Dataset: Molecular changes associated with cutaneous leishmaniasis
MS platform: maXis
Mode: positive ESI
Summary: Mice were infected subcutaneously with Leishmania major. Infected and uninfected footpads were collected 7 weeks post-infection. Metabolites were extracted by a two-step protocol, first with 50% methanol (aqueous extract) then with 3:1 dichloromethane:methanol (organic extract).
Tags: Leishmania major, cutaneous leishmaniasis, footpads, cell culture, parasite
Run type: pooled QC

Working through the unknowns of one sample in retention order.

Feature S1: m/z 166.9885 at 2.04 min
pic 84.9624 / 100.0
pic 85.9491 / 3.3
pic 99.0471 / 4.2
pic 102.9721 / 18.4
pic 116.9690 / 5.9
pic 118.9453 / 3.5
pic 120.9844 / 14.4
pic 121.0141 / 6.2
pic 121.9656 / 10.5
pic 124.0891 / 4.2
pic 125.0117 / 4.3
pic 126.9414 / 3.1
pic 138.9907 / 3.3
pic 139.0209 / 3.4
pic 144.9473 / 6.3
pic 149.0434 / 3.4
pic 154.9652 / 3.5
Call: Reads as inorganic or metal-containing ion. Estimated probability 0.80.

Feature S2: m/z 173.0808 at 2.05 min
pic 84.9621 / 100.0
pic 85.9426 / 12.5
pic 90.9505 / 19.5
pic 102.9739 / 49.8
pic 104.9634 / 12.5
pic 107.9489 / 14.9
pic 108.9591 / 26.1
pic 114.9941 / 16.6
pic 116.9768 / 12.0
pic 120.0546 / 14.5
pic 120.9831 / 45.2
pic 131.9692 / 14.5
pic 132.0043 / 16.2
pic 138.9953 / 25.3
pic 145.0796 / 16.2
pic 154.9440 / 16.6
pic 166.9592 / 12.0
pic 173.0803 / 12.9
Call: Best ion formula, uncertain: C8H13O4+. This spectrum alone may not be enough to confirm it. Some main peaks are unassigned, so the spectrum may be mixed.

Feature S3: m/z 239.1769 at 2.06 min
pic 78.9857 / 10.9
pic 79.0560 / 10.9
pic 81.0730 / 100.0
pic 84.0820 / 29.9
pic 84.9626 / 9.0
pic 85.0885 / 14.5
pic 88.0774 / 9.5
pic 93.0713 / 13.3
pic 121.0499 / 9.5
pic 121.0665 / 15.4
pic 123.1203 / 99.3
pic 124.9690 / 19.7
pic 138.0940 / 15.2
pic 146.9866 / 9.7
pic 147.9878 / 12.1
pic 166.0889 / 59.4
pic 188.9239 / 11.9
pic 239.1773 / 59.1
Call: Best ion formula, uncertain: C13H23N2O2+. This spectrum alone may not be enough to confirm it. Some main peaks are unassigned, so the spectrum may be mixed.

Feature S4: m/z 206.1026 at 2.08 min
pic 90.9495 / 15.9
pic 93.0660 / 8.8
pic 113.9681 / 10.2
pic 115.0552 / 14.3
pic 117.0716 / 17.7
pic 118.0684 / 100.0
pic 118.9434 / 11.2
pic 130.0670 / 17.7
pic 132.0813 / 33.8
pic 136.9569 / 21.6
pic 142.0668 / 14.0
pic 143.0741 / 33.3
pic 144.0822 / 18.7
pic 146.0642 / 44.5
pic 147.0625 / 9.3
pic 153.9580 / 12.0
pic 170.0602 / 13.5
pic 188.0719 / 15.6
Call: Fragments with one fitting formula: 144.0822 C10H10N+, 115.0552 C9H7+.

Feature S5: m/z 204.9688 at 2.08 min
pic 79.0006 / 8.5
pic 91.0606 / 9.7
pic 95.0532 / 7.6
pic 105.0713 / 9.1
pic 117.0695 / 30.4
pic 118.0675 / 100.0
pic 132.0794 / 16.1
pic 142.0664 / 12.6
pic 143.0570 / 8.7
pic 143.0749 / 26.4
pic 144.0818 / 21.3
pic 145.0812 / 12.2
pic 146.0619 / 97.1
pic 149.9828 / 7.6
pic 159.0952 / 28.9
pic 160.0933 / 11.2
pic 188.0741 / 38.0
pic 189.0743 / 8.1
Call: Not annotated.

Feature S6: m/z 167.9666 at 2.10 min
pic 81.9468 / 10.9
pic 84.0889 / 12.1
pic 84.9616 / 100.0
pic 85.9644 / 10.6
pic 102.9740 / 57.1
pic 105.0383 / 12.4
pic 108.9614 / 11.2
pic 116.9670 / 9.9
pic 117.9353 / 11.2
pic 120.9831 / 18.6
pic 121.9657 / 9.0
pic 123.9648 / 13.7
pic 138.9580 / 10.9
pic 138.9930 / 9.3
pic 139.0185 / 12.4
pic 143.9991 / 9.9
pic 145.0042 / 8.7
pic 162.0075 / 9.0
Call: Reads as inorganic or metal-containing ion. Estimated probability 0.80.

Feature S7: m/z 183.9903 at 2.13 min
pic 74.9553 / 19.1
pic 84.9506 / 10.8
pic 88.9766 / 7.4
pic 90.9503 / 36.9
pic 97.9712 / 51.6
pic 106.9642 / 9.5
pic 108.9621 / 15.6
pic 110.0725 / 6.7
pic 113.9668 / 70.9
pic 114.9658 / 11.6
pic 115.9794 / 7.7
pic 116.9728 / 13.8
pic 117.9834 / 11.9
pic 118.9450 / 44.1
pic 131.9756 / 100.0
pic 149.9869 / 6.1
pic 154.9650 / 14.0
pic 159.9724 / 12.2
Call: Reads as inorganic or metal-containing ion. Estimated probability 0.80.

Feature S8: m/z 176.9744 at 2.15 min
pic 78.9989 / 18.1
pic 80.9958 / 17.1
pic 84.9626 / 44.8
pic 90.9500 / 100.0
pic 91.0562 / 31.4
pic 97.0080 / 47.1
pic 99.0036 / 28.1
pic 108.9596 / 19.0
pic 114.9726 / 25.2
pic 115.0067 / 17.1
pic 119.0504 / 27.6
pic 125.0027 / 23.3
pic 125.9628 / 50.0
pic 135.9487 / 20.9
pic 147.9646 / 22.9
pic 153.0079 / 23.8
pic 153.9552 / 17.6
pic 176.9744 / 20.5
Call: Precursor loses HPO3 to 97.0080, H3PO4 to 78.9989.

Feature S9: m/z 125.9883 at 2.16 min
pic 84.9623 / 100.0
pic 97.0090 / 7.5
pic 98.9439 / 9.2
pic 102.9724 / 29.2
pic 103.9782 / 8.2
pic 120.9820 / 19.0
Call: Probably not a sample metabolite as such: iron adduct ion, FeC3H6N2+. A better scan would help confirm this. Estimated probability 0.63.

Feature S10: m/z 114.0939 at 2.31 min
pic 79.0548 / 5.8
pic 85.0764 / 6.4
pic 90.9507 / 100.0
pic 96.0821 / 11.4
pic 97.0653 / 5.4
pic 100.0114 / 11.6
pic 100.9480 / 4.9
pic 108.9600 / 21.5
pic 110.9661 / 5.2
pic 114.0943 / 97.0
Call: Fragments with one fitting formula: 96.0821 C6H10N+.

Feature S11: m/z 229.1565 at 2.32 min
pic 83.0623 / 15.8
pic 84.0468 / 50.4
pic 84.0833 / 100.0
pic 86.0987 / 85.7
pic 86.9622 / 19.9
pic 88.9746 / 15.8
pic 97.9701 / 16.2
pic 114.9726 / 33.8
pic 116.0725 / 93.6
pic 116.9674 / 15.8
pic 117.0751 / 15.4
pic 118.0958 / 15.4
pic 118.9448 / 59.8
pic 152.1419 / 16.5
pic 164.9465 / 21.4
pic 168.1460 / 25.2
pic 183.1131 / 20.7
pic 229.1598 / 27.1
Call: Best ion formula, uncertain: C11H21N2O3+. This spectrum alone may not be enough to confirm it. Some main peaks are unassigned, so the spectrum may be mixed.

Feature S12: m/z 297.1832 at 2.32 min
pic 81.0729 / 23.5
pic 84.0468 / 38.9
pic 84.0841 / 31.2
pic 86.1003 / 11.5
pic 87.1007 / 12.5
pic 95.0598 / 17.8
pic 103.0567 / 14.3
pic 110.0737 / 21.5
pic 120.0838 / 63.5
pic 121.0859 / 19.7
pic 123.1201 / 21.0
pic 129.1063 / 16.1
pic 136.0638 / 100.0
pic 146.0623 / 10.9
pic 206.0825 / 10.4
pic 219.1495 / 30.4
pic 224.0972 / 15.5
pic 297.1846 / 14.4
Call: Best ion formula, uncertain: C20H25O2+. This spectrum alone may not be enough to confirm it. Some main peaks are unassigned, so the spectrum may be mixed.

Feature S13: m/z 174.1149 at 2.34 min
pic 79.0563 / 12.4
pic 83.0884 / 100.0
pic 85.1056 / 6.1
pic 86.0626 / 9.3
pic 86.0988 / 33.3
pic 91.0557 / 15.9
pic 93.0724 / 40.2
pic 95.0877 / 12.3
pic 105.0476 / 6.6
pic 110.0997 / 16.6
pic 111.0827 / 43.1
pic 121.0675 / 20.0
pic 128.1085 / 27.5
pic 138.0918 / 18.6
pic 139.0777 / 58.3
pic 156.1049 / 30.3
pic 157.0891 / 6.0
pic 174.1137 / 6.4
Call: Precursor loses H2O to 156.1049, H2O + NH3 to 139.0777, CH2O2 to 128.1085, CH2O2 + H2O to 110.0997.

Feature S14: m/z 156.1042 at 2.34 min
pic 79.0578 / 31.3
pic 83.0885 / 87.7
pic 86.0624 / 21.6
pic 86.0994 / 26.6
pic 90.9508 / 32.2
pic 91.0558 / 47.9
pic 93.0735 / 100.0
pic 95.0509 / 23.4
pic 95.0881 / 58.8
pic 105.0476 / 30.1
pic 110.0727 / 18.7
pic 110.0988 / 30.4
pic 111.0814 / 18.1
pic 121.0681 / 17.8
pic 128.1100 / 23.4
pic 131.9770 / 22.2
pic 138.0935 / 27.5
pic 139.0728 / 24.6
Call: Precursor loses H2O to 138.0935, CO to 128.1100, H2O + NH3 to 121.0681, CH2O2 to 110.0988. Fragments with one fitting formula: 111.0814 C7H11O+.

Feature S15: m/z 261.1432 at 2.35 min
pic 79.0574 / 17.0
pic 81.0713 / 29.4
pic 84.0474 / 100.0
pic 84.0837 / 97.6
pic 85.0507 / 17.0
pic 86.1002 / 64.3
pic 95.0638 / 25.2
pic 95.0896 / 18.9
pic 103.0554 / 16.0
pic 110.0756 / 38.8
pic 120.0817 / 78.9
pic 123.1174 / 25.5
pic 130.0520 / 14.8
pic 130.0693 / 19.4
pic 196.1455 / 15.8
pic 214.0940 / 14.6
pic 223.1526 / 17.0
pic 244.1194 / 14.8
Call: Fragments with one fitting formula: 123.1174 C9H15+, 120.0817 C8H10N+, 103.0554 C8H7+, 81.0713 C6H9+. Commonly read as 120.0817 (phenylalanine immonium), though other structures fit.

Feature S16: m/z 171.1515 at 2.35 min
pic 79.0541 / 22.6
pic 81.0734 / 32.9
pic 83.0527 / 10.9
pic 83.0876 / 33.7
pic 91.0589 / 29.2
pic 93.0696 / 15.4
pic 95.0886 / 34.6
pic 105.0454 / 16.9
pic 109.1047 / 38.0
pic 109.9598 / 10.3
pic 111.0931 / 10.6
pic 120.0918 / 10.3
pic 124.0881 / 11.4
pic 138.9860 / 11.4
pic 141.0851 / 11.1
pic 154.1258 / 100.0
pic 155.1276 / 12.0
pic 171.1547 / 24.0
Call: Precursor loses NH3 to 154.1258. Fragments with one fitting formula: 111.0931 C6H11N2+.

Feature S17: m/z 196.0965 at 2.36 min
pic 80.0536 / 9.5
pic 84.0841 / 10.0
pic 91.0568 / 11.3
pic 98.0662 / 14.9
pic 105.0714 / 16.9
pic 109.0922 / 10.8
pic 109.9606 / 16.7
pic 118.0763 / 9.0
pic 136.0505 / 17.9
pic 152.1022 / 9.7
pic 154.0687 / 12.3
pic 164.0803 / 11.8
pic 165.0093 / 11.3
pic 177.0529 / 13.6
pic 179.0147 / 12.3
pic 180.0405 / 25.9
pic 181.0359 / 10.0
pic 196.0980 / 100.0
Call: Best ion formula, uncertain: C10H14NO3+. Some main peaks are unassigned, so the spectrum may be mixed.

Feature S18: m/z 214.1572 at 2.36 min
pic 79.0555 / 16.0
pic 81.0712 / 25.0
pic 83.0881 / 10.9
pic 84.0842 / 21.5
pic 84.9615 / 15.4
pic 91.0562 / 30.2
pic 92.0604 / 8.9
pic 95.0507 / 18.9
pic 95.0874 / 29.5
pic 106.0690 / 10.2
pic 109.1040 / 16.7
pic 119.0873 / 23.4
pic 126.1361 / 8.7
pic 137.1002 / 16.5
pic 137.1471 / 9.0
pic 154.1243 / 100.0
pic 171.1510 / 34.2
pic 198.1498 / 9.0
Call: Precursor loses HNCO to 171.1510. Fragments with one fitting formula: 81.0712 C6H9+, 79.0555 C6H7+.

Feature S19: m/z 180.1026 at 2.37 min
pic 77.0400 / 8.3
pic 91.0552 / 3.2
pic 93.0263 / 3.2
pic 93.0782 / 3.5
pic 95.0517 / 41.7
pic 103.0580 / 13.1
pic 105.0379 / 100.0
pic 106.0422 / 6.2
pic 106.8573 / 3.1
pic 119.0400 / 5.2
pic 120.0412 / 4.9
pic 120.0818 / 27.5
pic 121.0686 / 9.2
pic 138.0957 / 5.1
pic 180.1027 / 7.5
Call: C10H14NO2+; most likely C10H13NO2 as [M+H]+. No structure assigned. Some main peaks are unassigned, so the spectrum may be mixed.

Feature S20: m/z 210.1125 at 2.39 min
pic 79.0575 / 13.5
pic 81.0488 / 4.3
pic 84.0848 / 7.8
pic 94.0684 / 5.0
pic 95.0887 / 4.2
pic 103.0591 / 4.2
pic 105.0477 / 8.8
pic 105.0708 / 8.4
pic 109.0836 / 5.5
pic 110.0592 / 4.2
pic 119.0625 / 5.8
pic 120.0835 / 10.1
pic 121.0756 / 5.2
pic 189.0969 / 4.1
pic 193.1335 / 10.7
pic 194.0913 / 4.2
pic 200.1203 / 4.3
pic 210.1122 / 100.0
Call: Best ion formula, uncertain: C11H16NO3+.

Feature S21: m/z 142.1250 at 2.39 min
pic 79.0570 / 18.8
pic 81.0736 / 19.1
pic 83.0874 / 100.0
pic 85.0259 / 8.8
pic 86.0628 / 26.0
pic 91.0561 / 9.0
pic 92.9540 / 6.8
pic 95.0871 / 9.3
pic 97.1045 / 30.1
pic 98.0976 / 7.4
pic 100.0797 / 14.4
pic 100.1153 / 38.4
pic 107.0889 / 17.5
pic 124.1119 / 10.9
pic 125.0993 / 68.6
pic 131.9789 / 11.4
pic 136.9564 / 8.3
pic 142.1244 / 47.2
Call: Precursor loses NH3 to 125.0993, C2H2O to 100.1153, CH3NO to 97.1045, C4H8 to 86.0628. Fragments with one fitting formula: 98.0976 C6H12N+.

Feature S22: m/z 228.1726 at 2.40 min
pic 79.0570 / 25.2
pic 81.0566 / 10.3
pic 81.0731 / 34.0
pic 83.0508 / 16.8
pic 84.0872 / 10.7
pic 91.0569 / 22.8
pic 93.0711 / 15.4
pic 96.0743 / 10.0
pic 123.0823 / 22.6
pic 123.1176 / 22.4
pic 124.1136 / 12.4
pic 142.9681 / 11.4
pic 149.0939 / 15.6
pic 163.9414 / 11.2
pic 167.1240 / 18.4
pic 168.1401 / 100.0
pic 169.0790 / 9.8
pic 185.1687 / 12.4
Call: Fragments with one fitting formula: 123.1176 C9H15+, 93.0711 C7H9+.

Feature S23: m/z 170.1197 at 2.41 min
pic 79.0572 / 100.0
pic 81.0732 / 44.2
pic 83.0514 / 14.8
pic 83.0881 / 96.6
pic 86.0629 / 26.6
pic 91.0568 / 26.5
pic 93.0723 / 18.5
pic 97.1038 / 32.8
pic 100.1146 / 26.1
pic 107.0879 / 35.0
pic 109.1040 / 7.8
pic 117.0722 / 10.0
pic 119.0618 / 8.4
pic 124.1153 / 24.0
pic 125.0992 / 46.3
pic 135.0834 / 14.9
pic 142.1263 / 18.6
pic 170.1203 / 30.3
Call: Precursor loses CO to 142.1263, CH3NO to 125.0992, CH2O2 to 124.1153, C3H9NO2 to 79.0572.

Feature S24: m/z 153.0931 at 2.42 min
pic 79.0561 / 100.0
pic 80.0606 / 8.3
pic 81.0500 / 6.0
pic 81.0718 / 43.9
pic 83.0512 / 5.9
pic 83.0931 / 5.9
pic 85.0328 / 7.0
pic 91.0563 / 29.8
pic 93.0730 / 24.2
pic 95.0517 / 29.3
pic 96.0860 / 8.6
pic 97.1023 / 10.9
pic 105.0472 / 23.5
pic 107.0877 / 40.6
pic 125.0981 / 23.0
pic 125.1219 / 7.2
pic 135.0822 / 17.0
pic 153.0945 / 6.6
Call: Precursor loses H2O to 135.0822, CO to 125.0981, CH2O2 to 107.0877, C2H4O2 to 93.0730. Fragments with one fitting formula: 97.1023 C7H13+.

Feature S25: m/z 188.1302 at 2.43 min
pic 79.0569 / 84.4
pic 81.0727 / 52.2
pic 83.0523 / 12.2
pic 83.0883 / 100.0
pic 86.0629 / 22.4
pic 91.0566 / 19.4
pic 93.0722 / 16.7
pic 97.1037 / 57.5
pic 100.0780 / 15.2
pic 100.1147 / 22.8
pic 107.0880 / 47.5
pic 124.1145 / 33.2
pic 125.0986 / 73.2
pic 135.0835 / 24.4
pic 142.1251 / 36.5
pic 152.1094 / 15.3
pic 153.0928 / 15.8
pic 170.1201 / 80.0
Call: Precursor loses H2O to 170.1201, H2O + NH3 to 153.0928, CH2O2 to 142.1251, CH2O2 + H2O to 124.1145.
